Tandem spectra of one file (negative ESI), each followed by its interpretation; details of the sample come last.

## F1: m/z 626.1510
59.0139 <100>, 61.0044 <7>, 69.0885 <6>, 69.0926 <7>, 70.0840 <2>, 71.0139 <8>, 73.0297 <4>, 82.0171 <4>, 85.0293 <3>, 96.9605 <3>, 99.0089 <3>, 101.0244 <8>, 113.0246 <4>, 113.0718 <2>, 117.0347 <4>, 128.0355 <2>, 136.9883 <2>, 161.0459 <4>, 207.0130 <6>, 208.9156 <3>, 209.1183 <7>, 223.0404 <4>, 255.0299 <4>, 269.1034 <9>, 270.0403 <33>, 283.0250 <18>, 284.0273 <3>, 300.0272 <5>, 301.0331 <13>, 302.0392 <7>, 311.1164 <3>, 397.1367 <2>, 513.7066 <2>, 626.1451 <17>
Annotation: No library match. Formula: undetermined. Small ions: 101.0244 C4H5O3-, 71.0139 C3H3O2-, 59.0139 C2H3O2-. Energy setting: 27.5.

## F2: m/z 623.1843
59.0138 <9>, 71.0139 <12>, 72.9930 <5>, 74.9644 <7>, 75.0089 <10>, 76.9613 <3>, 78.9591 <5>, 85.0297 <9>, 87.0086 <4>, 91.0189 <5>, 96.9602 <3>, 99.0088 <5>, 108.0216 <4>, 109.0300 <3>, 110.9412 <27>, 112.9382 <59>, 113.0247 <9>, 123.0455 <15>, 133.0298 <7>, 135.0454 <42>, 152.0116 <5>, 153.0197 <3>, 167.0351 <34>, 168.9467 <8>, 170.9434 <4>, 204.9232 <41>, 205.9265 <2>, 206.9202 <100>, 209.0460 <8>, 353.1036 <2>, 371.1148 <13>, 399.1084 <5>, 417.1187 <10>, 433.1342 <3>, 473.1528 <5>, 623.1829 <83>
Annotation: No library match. Formula: undetermined. Small ions: 123.0455 C7H7O2-, 113.0247 C5H5O3-, 85.0297 C4H5O2-, 75.0089 C2H3O3-, 71.0139 C3H3O2-, 59.0138 C2H3O2-. Energy setting: 27.5.

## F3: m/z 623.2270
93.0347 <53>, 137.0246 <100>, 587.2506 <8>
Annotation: Likely formula C31H40O11 ([M+Cl]-, ion C31H40ClO11-). Energy setting: 27.5.
Fragment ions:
- m/z 587.2506 C31H39O11-
- m/z 137.0246 C7H5O3-
- m/z 93.0347 C6H5O-

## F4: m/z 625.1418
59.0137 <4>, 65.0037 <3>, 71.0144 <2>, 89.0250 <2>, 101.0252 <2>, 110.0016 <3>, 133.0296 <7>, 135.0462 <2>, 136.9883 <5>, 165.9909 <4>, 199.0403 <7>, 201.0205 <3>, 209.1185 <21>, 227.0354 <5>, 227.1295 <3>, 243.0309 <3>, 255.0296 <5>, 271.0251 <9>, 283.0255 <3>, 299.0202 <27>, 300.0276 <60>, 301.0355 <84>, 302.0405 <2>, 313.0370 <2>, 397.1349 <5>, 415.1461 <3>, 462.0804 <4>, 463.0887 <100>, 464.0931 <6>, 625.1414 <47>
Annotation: [M-H]- of C27H30O17; a weak lead is q-Gal-glu, O=c1c(OC2OC(CO)C(O)C(O)C2O)c(-c2ccc(O)c(O)c2)oc2cc(OC3OC(CO)C(O)C(O)C3O)cc(O)c12 or something close to it. Energy setting: 27.5.
Fragment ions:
- m/z 625.1414 precursor
- m/z 463.0887 C21H19O12-
- m/z 301.0355 C15H9O7-
- m/z 300.0276 C15H8O7-•
- m/z 227.0354 C13H7O4-
- m/z 209.1185 C12H17O3-
- m/z 199.0403 C12H7O3-
- m/z 133.0296 C8H5O2-
- m/z 59.0137 C2H3O2-
Chance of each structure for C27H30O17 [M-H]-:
- Quercetin-3,4'-O-di-beta-glucoside, O=c1c(OC2OC(CO)C(O)C(O)C2O)c(-c2ccc(OC3OC(CO)C(O)C(O)C3O)c(O)c2)oc2cc(O)cc(O)c12: 17%
- q-Gal-glu, O=c1c(OC2OC(CO)C(O)C(O)C2O)c(-c2ccc(O)c(O)c2)oc2cc(OC3OC(CO)C(O)C(O)C3O)cc(O)c12: 17%
- COC1OC(Oc2cc(O)c3c(=O)c(OC4OC(CO)C(O)C(O)C4O)c(-c4ccc(O)c(O)c4)oc3c2)C(O)C(O)C1O: 4%
- O=c1c(OC2OC(CO)C(O)C(O)C2O)c(-c2ccc(O)c(OC3OC(CO)C(O)C(O)C3O)c2)oc2cc(O)cc(O)c12: 3%
- something else: 59%

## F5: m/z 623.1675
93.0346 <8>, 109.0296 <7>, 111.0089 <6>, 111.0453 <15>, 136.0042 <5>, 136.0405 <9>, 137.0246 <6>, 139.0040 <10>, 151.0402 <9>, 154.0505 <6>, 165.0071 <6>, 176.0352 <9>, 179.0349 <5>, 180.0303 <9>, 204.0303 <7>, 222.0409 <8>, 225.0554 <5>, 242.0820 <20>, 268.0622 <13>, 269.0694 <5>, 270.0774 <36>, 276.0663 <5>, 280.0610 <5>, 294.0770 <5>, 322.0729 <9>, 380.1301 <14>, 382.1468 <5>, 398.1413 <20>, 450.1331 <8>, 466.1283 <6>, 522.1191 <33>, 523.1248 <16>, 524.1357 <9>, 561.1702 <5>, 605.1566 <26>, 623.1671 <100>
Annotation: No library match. Candidate ion formulas, none certain: C34H27N2O10- (95% of fragment height). Losses from the precursor: H2O to 605.1566. Small ions: 111.0453 C6H7O2-, 111.0089 C5H3O3-, 109.0296 C6H5O2-, 93.0346 C6H5O-. Commonly read as 93.0346 (phenolate), though other structures fit. Energy setting: 27.5.

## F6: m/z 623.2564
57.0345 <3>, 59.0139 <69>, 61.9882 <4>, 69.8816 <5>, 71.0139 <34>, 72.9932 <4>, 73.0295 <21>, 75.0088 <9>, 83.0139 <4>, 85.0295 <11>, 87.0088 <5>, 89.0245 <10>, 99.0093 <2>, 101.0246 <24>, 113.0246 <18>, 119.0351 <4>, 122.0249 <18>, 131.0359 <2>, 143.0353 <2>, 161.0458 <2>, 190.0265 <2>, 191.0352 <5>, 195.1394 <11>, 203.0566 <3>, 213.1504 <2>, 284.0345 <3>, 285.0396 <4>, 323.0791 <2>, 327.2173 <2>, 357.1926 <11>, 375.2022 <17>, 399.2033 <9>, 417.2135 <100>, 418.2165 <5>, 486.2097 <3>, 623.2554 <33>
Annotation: Likely formula C27H44O16 ([M-H]-, ion C27H43O16-). Energy setting: 27.5.
Fragment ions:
- m/z 623.2554 precursor
- m/z 417.2135 C20H33O9-
- m/z 399.2033 C20H31O8-
- m/z 375.2022 C18H31O8-
- m/z 357.1926 C18H29O7-
- m/z 195.1394 C12H19O2-
- m/z 191.0352 C10H7O4-
- m/z 119.0351 C4H7O4-
- m/z 113.0246 C5H5O3-
- m/z 101.0246 C4H5O3-
- m/z 89.0245 C3H5O3-
- m/z 87.0088 C3H3O3-
- m/z 85.0295 C4H5O2-
- m/z 75.0088 C2H3O3-
- m/z 73.0295 C3H5O2-
- m/z 72.9932 C2HO3-
- m/z 71.0139 C3H3O2-
- m/z 59.0139 C2H3O2-

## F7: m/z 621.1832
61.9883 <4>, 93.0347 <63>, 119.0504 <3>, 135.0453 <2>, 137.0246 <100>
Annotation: Likely formula C29H34O15 ([M-H]-, ion C29H33O15-). Energy setting: 27.5.
Fragment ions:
- m/z 137.0246 C7H5O3-
- m/z 93.0347 C6H5O-

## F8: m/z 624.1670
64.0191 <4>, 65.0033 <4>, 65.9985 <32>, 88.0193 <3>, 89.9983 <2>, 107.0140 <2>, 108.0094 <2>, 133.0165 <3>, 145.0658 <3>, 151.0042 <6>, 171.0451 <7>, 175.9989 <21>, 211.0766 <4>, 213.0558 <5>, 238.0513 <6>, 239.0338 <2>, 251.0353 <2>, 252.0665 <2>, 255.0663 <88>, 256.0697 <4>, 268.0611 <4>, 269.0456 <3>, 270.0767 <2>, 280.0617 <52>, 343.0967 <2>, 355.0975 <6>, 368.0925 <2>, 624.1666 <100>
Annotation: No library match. Candidate ion formulas, none certain: C38H26NO8- (94% of fragment height). If right, neutral C38H27NO8, [M-H]-. Under C38H26NO8-: peaks explained: 355.0975 C23H15O4-, 280.0617 C16H10NO4-, 268.0611 C15H10NO4-, 255.0663 C15H11O4-, 238.0513 C14H8NO3-, 213.0558 C13H9O3-, 211.0766 C14H11O2-, 171.0451 C11H7O2-, 65.9985 C3NO-, 65.0033 C4HO-, 64.0191 C4H2N-. Energy setting: 27.5.

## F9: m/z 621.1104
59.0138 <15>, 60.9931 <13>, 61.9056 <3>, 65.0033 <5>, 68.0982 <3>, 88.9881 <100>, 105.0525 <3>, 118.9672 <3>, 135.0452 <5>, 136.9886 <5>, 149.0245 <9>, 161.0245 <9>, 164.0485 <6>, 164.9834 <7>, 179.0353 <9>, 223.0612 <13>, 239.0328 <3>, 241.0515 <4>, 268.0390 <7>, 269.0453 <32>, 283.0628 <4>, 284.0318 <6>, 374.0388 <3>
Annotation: Tentative composition C27H25O17-. Energy setting: 27.5.
Fragment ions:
- m/z 269.0453 C15H9O5-
- m/z 241.0515 C14H9O4-
- m/z 223.0612 C11H11O5-
- m/z 179.0353 C9H7O4-
- m/z 161.0245 C9H5O3-
- m/z 149.0245 C8H5O3-
- m/z 135.0452 C8H7O2-
- m/z 88.9881 C2HO4-
- m/z 65.0033 C4HO-
- m/z 60.9931 CHO3-
- m/z 59.0138 C2H3O2-

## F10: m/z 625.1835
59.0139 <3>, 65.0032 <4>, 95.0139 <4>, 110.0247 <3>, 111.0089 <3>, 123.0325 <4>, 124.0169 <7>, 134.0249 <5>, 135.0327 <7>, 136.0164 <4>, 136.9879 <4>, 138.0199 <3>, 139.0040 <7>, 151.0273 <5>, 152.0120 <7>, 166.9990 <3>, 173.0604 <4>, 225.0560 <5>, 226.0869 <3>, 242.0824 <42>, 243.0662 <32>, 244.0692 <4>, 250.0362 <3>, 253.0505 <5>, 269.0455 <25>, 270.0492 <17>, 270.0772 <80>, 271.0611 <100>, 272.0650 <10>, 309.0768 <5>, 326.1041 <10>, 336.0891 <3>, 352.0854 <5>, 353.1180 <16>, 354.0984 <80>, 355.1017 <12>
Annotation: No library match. Candidate ion formulas, none certain: C34H29N2O10- (100% of fragment height). Energy setting: 27.5.

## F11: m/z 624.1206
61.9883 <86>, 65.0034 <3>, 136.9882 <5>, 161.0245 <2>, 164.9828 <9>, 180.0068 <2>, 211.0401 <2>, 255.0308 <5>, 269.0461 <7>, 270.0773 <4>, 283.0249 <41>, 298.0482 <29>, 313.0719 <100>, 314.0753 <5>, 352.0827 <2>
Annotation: Tentative composition C26H26NO17-. Likely class: Flavonoids. Energy setting: 27.5.
Fragment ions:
- m/z 313.0719 C17H13O6-
- m/z 298.0482 C16H10O6-•
- m/z 269.0461 C15H9O5-

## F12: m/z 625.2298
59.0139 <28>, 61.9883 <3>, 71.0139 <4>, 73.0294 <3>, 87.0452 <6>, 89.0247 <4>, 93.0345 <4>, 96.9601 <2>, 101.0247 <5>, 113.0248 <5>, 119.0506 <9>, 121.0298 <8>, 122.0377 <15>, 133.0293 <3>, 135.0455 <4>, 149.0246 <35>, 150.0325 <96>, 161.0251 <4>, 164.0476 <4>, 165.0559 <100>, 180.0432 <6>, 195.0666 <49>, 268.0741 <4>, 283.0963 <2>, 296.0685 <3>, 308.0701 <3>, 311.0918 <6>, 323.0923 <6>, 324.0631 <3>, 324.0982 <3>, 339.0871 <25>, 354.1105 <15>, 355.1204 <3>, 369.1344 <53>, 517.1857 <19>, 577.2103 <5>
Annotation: Tentative composition C33H37O12-. Energy setting: 27.5.
Fragment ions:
- m/z 577.2103 C32H33O10-
- m/z 517.1857 C30H29O8-
- m/z 369.1344 C21H21O6-
- m/z 354.1105 C20H18O6-•
- m/z 339.0871 C19H15O6-
- m/z 323.0923 C19H15O5-
- m/z 311.0918 C18H15O5-
- m/z 195.0666 C10H11O4-
- m/z 165.0559 C9H9O3-
- m/z 150.0325 C8H6O3-•
- m/z 149.0246 C8H5O3-
- m/z 122.0377 C7H6O2-•
- m/z 121.0298 C7H5O2-
- m/z 119.0506 C8H7O-
- m/z 113.0248 C5H5O3-
- m/z 101.0247 C4H5O3-
- m/z 87.0452 C4H7O2-
- m/z 71.0139 C3H3O2-
- m/z 59.0139 C2H3O2-

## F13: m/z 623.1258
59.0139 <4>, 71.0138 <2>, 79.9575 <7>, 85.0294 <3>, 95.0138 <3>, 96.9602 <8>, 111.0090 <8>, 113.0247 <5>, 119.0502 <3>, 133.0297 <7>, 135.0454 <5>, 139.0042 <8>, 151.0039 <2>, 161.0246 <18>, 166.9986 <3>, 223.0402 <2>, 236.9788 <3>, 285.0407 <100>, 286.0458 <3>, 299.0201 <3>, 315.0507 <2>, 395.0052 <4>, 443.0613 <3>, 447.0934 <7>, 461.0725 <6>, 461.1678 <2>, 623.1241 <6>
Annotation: [M-H]- of C27H28O17; a weak lead is Luteolin 7-glucuronide-3'-glucoside, O=C(O)C1OC(Oc2cc(O)c3c(=O)cc(-c4ccc(O)c(OC5OC(CO)C(O)C(O)C5O)c4)oc3c2)C(O)C(O)C1O or something close to it. Likely class: Flavonoids. Energy setting: 27.5.
Fragment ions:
- m/z 623.1241 precursor
- m/z 461.0725 C21H17O12-
- m/z 447.0934 C21H19O11-
- m/z 285.0407 C15H9O6-
- m/z 161.0246 C9H5O3-
- m/z 135.0454 C8H7O2-
- m/z 133.0297 C8H5O2-
- m/z 113.0247 C5H5O3-
- m/z 111.0090 C5H3O3-
Chance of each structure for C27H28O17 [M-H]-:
- Luteolin 4'-glucoside 7-galacturonide, O=C(O)C1OC(Oc2cc(O)c3c(=O)cc(-c4ccc(OC5OC(CO)C(O)C(O)C5O)c(O)c4)oc3c2)C(O)C(O)C1O: 30%
- O=C(O)C1OC(Oc2cc(-c3cc(=O)c4c(O)cc(OC5OC(CO)C(O)C(O)C5O)cc4o3)ccc2O)C(O)C(O)C1O: 14%
- Luteolin 7-glucuronide-3'-glucoside, O=C(O)C1OC(Oc2cc(O)c3c(=O)cc(-c4ccc(O)c(OC5OC(CO)C(O)C(O)C5O)c4)oc3c2)C(O)C(O)C1O: 9%
- something else: 47%

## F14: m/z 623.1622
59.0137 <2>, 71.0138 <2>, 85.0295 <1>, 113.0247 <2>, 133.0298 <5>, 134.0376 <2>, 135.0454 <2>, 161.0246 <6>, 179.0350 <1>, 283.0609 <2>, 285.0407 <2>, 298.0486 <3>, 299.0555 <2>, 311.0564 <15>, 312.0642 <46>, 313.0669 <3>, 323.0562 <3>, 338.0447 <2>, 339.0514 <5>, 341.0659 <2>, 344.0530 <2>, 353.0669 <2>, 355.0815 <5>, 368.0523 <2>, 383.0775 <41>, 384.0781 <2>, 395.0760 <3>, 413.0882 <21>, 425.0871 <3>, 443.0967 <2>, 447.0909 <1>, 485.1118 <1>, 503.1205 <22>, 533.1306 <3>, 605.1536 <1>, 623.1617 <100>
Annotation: [M-H]- of C28H32O16; a weak lead is COc1cc(-c2cc(=O)c3c(O)c(C4OC(CO)C(O)C(O)C4O)c(O)c(C4OC(CO)C(O)C(O)C4O)c3o2)ccc1O or something close to it. Energy setting: 27.5.
Fragment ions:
- m/z 623.1617 precursor
- m/z 533.1306 C25H25O13-
- m/z 503.1205 C24H23O12-
- m/z 425.0871 C22H17O9-
- m/z 413.0882 C21H17O9-
- m/z 383.0775 C20H15O8-
- m/z 355.0815 C19H15O7-
- m/z 353.0669 C19H13O7-
- m/z 341.0659 C18H13O7-
- m/z 339.0514 C18H11O7-
- m/z 323.0562 C18H11O6-
- m/z 312.0642 C17H12O6-•
- m/z 311.0564 C17H11O6-
- m/z 299.0555 C16H11O6-
- m/z 285.0407 C15H9O6-
- m/z 161.0246 C9H5O3-
- m/z 133.0298 C8H5O2-
- m/z 71.0138 C3H3O2-
Chance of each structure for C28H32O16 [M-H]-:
- 3,8-Di-C-glucopyranosyldiosmetin, COc1ccc(-c2oc3c(C4OC(CO)C(O)C(O)C4O)c(O)cc(O)c3c(=O)c2C2OC(CO)C(O)C(O)C2O)cc1O: 9%
- COc1cc(-c2cc(=O)c3c(O)c(C4OC(CO)C(O)C(O)C4O)c(O)c(C4OC(CO)C(O)C(O)C4O)c3o2)ccc1O: 4%
- COc1ccc(-c2cc(=O)c3c(O)c(C4OC(CO)C(O)C(O)C4O)c(O)c(C4OC(CO)C(O)C(O)C4O)c3o2)cc1O: 3%
- something else: 84%

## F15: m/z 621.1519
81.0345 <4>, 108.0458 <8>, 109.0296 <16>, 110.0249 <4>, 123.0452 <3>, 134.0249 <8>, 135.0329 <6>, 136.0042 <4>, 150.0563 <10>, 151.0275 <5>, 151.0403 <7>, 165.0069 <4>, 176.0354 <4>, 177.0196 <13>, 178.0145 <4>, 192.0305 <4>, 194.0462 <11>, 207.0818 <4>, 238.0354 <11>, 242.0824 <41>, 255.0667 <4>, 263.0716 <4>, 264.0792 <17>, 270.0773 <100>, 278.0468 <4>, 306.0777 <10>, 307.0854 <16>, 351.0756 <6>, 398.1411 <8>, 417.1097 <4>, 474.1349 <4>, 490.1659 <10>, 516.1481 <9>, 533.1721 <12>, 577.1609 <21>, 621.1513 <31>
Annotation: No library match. Formula: undetermined. Small ions: 109.0296 C6H5O2-, 108.0458 C6H6NO-. Energy setting: 27.5.

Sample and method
Source given for the study: Scutellaria barbata
Instrument: Q Exactive
Dataset: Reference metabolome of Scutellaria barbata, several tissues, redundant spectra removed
